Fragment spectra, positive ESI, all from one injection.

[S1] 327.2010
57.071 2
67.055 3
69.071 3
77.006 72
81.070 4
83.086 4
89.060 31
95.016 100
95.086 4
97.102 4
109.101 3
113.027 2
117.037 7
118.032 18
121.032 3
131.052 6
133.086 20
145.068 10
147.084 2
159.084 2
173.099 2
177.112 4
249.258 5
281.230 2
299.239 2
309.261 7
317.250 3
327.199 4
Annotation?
Ion formula C14H31O8+; adduct and structure open. Some main peaks are unassigned, so the spectrum may be mixed. RT 16.5 min.

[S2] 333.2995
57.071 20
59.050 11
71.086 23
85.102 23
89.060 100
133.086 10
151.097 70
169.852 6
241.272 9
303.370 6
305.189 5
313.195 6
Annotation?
Tentatively 2-[2-(2-tridecoxyethoxy)ethoxy]ethanol, CCCCCCCCCCCCCOCCOCCOCCO or a related isomer (C19H40O4, [M+H]+). Class: Organooxygen compounds. (p = 0.63). RT 16.5 min.
Structure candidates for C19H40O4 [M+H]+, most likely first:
  2-[2-(2-tridecoxyethoxy)ethoxy]ethanol, CCCCCCCCCCCCCOCCOCCOCCO (0.63)
  2-[2-[2-(11-methyldodecoxy)ethoxy]ethoxy]ethanol, CC(C)CCCCCCCCCCOCCOCCOCCO (0.04)
  not listed (0.33)
Peak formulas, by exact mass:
  151.097 = C6H15O4+
  85.102 = C6H13+
  71.086 = C5H11+
  59.050 = C3H7O+
  57.071 = C4H9+

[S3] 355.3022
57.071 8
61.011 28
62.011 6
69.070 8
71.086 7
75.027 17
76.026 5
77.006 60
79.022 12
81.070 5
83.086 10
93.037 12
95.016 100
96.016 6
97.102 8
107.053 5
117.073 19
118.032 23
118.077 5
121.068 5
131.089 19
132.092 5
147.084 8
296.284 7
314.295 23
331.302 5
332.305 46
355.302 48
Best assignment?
Fragments with one fitting formula: 97.102 C7H13+, 83.086 C6H11+, 81.070 C6H9+, 71.086 C5H11+, 69.070 C5H9+, 57.071 C4H9+. RT 16.6 min.

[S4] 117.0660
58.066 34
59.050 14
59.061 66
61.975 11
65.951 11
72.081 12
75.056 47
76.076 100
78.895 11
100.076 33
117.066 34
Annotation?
Likely formula C4H8N2O2 ([M+H]+, ion C4H9N2O2+). RT 16.6 min.

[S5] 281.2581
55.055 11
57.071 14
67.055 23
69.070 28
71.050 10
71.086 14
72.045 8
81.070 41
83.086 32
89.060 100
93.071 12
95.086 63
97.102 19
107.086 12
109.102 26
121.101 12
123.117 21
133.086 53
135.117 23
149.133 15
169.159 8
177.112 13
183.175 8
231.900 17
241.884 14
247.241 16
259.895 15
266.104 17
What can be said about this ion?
Fragments with one fitting formula: 149.133 C11H17+, 135.117 C10H15+, 123.117 C9H15+, 121.101 C9H13+, 109.102 C8H13+, 107.086 C8H11+, 97.102 C7H13+, 95.086 C7H11+, 93.071 C7H9+, 83.086 C6H11+, 81.070 C6H9+, 72.045 C3H6NO+, 71.086 C5H11+, 71.050 C4H7O+, 69.070 C5H9+, 67.055 C5H7+, 57.071 C4H9+, 55.055 C4H7+. RT 16.7 min.

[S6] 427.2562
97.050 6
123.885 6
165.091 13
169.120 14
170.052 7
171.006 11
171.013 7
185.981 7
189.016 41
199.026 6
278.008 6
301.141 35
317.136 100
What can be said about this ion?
Ion formula C23H36N2NaO4+; adduct and structure open. Class: Carboxylic acids and derivatives. Another ion of the same compound would help confirm this. (p = 0.93). RT 16.7 min.
Peak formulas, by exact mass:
  301.141 = C16H22NaO4+
  189.016 = C8H6NaO4+
  169.120 = C8H18NaO2+
  165.091 = C10H13O2+

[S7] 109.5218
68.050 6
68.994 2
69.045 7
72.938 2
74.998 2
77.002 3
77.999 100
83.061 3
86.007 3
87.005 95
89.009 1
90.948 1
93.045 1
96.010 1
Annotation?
Unassigned. RT 16.7 min.

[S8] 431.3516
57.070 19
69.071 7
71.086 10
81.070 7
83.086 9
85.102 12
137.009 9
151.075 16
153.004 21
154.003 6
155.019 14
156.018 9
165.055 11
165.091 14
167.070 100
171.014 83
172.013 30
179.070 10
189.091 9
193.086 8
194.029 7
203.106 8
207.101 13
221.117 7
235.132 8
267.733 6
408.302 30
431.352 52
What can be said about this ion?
Best ion formula, uncertain: C28H47O3+. (p = 0.59). RT 16.9 min.
Peak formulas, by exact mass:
  431.352 = C28H47O3+ precursor
  207.101 = C12H15O3+
  193.086 = C11H13O3+
  189.091 = C12H13O2+
  179.070 = C10H11O3+
  167.070 = C9H11O3+
  165.091 = C10H13O2+
  165.055 = C9H9O3+
  151.075 = C9H11O2+
  85.102 = C6H13+
  83.086 = C6H11+
  81.070 = C6H9+
  71.086 = C5H11+
  69.071 = C5H9+
  57.070 = C4H9+

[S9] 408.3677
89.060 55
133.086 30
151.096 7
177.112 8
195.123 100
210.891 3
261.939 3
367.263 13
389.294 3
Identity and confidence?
Likely formula C22H46O5 ([M+NH4]+, ion C22H50NO5+). Class: Organooxygen compounds. (p = 0.84). RT 17.0 min.
Structure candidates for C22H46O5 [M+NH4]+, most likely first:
  2-[2-[2-(2-tetradecoxyethoxy)ethoxy]ethoxy]ethanol, CCCCCCCCCCCCCCOCCOCCOCCOCCO (0.15)
  CCCCCCCCCCCCC(C)OCCOCCOCCOCCO (in silico) (0.03)
  not listed (0.82)
Peak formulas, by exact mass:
  195.123 = C8H19O5+
  151.096 = C6H15O4+

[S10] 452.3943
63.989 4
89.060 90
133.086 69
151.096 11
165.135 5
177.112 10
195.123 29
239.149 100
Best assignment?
Tentatively CCCCCCCCCCCCCCOCCOCCOCCOCCOCCO or a related isomer (C24H50O6, [M+NH4]+). Class: Organooxygen compounds. (p = 0.52). RT 17.1 min.
Structure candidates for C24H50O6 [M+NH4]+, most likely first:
  CCCCCCCCCCCCCCOCCOCCOCCOCCOCCO (0.43)
  not listed (0.57)
Peak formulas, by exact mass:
  239.149 = C10H23O6+
  195.123 = C8H19O5+
  151.096 = C6H15O4+

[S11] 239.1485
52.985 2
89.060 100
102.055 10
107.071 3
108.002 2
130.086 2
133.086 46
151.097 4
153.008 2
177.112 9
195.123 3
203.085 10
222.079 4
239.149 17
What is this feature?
[M+H]+ of C10H22O6; probably pentaethylene glycol, OCCOCCOCCOCCOCCO or a near isomer. Class: Organooxygen compounds. (p = 0.81). RT 17.1 min.
Structure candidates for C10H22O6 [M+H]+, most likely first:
  pentaethylene glycol, OCCOCCOCCOCCOCCO (0.44)
  not listed (0.56)
Peak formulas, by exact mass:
  239.149 = C10H23O6+ precursor
  177.112 = C8H17O4+ (C2H6O2 lost)
  133.086 = C6H13O3+
  89.060 = C4H9O2+

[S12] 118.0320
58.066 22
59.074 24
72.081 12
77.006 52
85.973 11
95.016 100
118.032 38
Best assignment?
Fragments with one fitting formula: 58.066 C3H8N+. RT 17.2 min.

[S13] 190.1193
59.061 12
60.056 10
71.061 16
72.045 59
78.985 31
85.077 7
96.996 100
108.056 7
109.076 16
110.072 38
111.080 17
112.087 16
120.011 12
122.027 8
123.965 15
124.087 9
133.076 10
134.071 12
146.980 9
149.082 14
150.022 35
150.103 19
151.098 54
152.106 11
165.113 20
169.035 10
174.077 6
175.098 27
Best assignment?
Fragments with one fitting formula: 124.087 C6H10N3+, 112.087 C5H10N3+, 85.077 C4H9N2+, 72.045 C3H6NO+, 71.061 C3H7N2+, 59.061 C2H7N2+. RT 17.2 min.

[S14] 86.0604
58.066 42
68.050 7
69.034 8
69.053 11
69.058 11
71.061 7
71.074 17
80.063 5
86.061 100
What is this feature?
Likely formula C4H7NO ([M+H]+, ion C4H8NO+). (p = 0.77). RT 17.2 min.
Peak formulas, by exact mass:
  86.061 = C4H8NO+ precursor
  69.034 = C4H5O+ (NH3 lost)
  68.050 = C4H6N+ (H2O lost)
  58.066 = C3H8N+ (CO lost)

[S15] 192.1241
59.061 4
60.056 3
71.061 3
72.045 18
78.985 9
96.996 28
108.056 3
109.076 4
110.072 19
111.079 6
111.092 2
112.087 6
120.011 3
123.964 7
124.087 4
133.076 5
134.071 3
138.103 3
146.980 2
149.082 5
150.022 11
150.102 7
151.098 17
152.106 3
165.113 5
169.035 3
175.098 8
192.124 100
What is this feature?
Ion formula C9H14N5+; adduct and structure open. (p = 1.00). RT 17.4 min.
Peak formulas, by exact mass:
  192.124 = C9H14N5+ precursor
  175.098 = C9H11N4+ (NH3 lost)
  165.113 = C8H13N4+ (HCN lost)
  152.106 = C7H12N4+•
  151.098 = C7H11N4+ (C2H3N lost)
  150.102 = C8H12N3+ (CH2N2 lost)
  149.082 = C7H9N4+ (C2H5N lost)
  138.103 = C7H12N3+ (C2H2N2 lost)
  134.071 = C7H8N3+ (C2H6N2 lost)
  133.076 = C8H9N2+ (CH5N3 lost)
  124.087 = C6H10N3+ (C3H4N2 lost)
  112.087 = C5H10N3+ (C4H4N2 lost)
  111.092 = C6H11N2+ (C3H3N3 lost)
  110.072 = C5H8N3+ (C4H6N2 lost)
  109.076 = C6H9N2+ (C3H5N3 lost)
  108.056 = C5H6N3+ (C4H8N2 lost)
  71.061 = C3H7N2+
  59.061 = C2H7N2+

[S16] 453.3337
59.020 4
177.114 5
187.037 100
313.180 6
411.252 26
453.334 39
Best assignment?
Likely formula C28H46O3 ([M+Na]+, ion C28H46NaO3+). Another ion of the same compound would help confirm this. (p = 0.71). RT 17.4 min.
Peak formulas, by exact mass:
  453.334 = C28H46NaO3+ precursor
  187.037 = C9H8NaO3+

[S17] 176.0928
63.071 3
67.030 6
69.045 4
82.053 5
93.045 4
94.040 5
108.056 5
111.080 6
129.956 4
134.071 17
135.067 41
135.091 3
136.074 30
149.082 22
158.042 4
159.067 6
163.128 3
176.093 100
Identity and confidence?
Ion formula C8H10N5+; adduct and structure open. A better scan would help confirm this. (p = 0.96). RT 17.4 min.
Peak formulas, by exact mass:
  176.093 = C8H10N5+ precursor
  159.067 = C8H7N4+ (NH3 lost)
  149.082 = C7H9N4+ (HCN lost)
  136.074 = C6H8N4+•
  135.067 = C6H7N4+ (C2H3N lost)
  134.071 = C7H8N3+ (CH2N2 lost)
  108.056 = C5H6N3+ (C3H4N2 lost)
  94.040 = C4H4N3+ (C4H6N2 lost)
  93.045 = C5H5N2+ (C3H5N3 lost)
  69.045 = C3H5N2+
  67.030 = C3H3N2+

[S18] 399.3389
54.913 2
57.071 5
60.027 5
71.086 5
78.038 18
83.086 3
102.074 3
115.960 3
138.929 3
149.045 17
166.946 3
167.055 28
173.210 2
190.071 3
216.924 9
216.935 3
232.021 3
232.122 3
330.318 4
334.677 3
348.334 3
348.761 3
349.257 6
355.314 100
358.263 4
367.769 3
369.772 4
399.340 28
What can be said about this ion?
Fragments with one fitting formula: 71.086 C5H11+, 57.071 C4H9+. RT 17.5 min.

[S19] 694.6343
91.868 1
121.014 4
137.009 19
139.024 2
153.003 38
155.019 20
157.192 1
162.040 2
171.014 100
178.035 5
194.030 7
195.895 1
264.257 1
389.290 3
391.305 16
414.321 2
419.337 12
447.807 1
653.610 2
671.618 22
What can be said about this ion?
Best ion formula, uncertain: C43H84NO5+. Some main peaks are unassigned, so the spectrum may be mixed. RT 17.6 min.

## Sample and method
Mass spectrometer: Q Exactive
Run details: method: C18 reversed phase UPLC, positive mode, Q Exactive; run type: blank
Project: Massive Cotton pos gutcontent faeces
MassIVE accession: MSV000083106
